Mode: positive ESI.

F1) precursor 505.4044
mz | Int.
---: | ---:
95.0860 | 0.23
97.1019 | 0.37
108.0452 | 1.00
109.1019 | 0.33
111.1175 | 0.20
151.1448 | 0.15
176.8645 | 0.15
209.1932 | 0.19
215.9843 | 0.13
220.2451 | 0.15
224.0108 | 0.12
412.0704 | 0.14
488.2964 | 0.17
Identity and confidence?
Fragments with one fitting formula: 111.1175 C8H15+, 109.1019 C8H13+, 108.0452 C6H6NO+, 97.1019 C7H13+, 95.0860 C7H11+. Ranked ion formulas (unconfirmed): C30H53N2O4+ (50% of fragment height). Observed at 72.3 min.

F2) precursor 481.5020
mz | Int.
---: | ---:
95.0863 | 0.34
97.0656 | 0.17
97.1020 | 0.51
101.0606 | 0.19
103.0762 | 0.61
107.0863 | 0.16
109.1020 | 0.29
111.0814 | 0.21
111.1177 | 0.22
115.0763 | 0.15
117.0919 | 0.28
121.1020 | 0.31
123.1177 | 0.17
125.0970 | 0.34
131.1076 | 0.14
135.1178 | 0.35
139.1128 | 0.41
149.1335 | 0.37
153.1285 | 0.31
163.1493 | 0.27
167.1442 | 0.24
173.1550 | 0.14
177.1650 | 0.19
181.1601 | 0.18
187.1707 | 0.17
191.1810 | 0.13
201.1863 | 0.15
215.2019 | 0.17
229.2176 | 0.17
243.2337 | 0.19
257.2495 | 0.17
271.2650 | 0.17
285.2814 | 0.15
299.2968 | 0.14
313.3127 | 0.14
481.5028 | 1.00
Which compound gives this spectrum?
Best ion formula, uncertain: C32H65O2+. Class: Fatty Acyls. Confidence 0.81. Observed at 72.0 min.
Peak formulas, by exact mass: 481.5028: C32H65O2+ precursor; 313.3127: C20H41O2+; 299.2968: C19H39O2+; 285.2814: C18H37O2+; 271.2650: C17H35O2+; 257.2495: C16H33O2+; 243.2337: C15H31O2+; 229.2176: C14H29O2+; 215.2019: C13H27O2+; 201.1863: C12H25O2+; 191.1810: C14H23+; 187.1707: C11H23O2+; 181.1601: C12H21O+; 177.1650: C13H21+; 173.1550: C10H21O2+; 167.1442: C11H19O+; 163.1493: C12H19+; 153.1285: C10H17O+; 149.1335: C11H17+; 139.1128: C9H15O+; 135.1178: C10H15+; 131.1076: C7H15O2+; 125.0970: C8H13O+; 123.1177: C9H15+; 121.1020: C9H13+; 117.0919: C6H13O2+; 115.0763: C6H11O2+; 111.1177: C8H15+; 111.0814: C7H11O+; 109.1020: C8H13+; 107.0863: C8H11+; 103.0762: C5H11O2+; 101.0606: C5H9O2+; 97.1020: C7H13+; 97.0656: C6H9O+; 95.0863: C7H11+

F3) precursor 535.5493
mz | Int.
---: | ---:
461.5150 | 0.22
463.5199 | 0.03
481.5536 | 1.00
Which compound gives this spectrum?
Likely inorganic or metal-containing ion. This scan alone may not settle the call. Confidence 0.78. Observed at 72.0 min.

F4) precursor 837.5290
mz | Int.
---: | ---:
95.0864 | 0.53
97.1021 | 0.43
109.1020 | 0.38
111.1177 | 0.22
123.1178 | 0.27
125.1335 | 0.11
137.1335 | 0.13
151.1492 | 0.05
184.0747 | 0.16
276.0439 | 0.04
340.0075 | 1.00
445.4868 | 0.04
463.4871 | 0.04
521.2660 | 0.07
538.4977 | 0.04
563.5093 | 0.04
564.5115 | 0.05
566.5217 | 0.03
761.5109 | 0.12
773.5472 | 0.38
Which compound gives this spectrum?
Fragments with one fitting formula: 137.1335 C10H17+, 125.1335 C9H17+, 123.1178 C9H15+, 111.1177 C8H15+, 109.1020 C8H13+, 97.1021 C7H13+, 95.0864 C7H11+. Observed at 72.7 min.

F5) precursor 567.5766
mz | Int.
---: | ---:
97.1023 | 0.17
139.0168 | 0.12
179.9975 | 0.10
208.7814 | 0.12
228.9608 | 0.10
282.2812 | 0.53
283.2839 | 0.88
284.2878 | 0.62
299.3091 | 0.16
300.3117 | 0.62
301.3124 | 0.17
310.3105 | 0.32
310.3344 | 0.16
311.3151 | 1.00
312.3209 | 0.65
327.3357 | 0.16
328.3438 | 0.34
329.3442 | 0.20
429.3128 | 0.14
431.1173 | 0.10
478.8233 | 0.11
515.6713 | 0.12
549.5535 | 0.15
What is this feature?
Best ion formula, uncertain: C36H73N2O2+. The selected precursor is its M+2 isotope peak. Observed at 72.6 min.

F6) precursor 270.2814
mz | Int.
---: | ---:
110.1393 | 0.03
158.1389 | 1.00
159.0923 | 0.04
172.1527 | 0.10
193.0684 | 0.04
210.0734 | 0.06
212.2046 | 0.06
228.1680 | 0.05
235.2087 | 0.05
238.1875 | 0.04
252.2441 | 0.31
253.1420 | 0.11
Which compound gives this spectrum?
Best ion formula, uncertain: C17H36NO+. Some main peaks are unassigned, so the spectrum may be mixed. Observed at 72.0 min.

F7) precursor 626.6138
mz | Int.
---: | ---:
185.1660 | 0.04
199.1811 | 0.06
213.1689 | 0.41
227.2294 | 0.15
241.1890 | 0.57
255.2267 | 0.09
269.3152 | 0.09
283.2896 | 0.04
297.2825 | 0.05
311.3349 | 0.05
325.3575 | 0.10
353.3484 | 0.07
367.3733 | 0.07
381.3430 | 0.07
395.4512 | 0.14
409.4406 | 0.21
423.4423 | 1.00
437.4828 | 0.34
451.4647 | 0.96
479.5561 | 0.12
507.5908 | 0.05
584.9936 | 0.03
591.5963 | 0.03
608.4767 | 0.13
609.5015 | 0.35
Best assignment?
Best ion formula, uncertain: C39H80NO4+. Some main peaks are unassigned, so the spectrum may be mixed. Observed at 72.8 min.

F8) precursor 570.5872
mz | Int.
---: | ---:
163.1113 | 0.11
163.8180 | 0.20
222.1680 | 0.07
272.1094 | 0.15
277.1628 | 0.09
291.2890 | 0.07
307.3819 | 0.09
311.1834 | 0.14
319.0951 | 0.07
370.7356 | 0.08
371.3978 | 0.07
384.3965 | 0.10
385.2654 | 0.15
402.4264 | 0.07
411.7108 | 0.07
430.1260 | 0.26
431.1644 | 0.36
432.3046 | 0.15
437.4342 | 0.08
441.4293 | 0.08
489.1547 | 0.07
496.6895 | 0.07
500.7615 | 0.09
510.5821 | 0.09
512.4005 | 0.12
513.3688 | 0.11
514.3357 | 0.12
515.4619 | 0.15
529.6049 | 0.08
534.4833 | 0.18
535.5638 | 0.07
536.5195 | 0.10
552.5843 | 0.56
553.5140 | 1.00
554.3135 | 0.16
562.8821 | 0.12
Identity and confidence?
Best ion formula, uncertain: C36H76NO3+. Observed at 72.1 min.

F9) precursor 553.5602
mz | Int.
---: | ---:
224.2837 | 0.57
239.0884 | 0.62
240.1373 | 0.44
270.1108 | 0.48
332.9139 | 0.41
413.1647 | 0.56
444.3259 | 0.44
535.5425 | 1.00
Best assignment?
Best ion formula, uncertain: C36H73O3+. Another ion of the same compound would help confirm this. Observed at 72.0 min.

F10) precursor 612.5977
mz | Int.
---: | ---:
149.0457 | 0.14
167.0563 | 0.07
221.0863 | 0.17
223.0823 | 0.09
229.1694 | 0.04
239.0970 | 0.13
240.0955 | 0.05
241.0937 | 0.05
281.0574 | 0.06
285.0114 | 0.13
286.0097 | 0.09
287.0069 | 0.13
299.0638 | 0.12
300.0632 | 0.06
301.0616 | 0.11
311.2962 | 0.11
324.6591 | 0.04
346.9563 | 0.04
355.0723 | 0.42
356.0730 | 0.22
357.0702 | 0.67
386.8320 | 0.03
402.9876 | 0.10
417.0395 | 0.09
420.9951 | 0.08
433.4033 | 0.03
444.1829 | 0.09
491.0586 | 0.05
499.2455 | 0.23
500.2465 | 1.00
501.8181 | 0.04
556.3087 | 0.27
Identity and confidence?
Best ion formula, uncertain: C38H78NO4+. This scan alone may not settle the call. Some main peaks are unassigned, so the spectrum may be mixed. Observed at 72.2 min.

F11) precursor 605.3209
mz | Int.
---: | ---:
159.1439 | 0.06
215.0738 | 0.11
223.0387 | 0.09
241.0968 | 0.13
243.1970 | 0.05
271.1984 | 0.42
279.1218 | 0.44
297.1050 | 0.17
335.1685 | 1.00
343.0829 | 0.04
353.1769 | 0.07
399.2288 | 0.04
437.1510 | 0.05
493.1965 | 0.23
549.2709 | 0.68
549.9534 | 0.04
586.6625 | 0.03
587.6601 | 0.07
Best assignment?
Composition C33H51O6P2+; not identified further. This scan alone may not settle the call. Observed at 72.8 min.

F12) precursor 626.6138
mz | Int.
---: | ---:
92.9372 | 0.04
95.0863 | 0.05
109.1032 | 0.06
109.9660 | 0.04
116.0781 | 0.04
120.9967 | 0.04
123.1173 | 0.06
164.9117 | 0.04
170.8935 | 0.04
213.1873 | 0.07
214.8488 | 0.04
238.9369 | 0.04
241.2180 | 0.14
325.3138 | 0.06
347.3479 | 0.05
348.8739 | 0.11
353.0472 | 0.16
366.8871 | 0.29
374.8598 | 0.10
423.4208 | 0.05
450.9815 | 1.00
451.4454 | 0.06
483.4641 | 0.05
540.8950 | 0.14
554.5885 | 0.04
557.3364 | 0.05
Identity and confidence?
Likely inorganic or metal-containing ion. Confidence 0.80. Observed at 72.8 min.

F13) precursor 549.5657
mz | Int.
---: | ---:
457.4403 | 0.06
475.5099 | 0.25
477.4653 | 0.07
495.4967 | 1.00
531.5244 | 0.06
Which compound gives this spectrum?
Likely inorganic or metal-containing ion. This scan alone may not settle the call. Confidence 0.78. Observed at 72.7 min.

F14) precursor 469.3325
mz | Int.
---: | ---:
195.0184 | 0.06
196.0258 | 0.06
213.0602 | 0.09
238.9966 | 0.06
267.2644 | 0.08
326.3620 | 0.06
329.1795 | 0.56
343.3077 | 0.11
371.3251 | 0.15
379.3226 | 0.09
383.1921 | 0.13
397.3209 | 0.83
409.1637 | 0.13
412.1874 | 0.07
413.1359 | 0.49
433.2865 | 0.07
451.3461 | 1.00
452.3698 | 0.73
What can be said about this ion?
Best ion formula, uncertain: C28H46NaO4+. Another ion of the same compound would help confirm this. Observed at 72.6 min.

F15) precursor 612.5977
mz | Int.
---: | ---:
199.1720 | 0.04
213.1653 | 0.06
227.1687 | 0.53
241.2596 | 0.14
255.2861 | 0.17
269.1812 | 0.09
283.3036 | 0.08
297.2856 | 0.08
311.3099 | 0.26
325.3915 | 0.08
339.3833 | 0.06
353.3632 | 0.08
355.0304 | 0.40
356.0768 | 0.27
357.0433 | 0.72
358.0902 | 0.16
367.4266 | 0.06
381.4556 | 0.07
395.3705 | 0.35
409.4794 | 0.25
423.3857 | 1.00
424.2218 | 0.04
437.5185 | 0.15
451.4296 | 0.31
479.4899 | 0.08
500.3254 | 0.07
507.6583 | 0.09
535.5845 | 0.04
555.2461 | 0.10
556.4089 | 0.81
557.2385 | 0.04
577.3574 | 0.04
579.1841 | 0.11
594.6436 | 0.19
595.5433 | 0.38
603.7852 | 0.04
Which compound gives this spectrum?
Best ion formula, uncertain: C38H78NO4+. Some main peaks are unassigned, so the spectrum may be mixed. Observed at 72.3 min.

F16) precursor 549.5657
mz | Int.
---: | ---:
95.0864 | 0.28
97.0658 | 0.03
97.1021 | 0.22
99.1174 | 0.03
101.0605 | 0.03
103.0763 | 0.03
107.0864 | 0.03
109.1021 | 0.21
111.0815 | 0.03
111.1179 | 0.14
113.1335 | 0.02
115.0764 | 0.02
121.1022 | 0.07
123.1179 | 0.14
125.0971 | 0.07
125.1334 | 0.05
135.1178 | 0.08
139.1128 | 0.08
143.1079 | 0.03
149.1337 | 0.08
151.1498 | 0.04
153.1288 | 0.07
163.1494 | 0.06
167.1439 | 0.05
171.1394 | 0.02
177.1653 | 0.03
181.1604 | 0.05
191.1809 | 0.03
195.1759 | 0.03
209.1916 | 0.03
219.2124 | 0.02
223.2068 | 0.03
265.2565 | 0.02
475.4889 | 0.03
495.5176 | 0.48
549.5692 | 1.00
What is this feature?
Likely inorganic or metal-containing ion. This scan alone may not settle the call. Confidence 0.78. Observed at 72.7 min.

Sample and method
Sample origin: Mus musculus
Acquired on: LTQ Orbitrap Velos
Preparation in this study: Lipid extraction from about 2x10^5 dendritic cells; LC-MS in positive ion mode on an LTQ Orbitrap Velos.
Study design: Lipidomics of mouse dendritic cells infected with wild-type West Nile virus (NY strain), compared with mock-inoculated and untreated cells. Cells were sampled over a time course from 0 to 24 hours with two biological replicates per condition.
Time: 24 h
Material: dendritic cells
Treatment: West Nile virus wild type (WNV-NY)
Method: lipidomics, positive mode, LTQ Orbitrap Velos
Dataset: Mouse dendritic cell lipidome response to wild-type West Nile virus (WNV-NY)
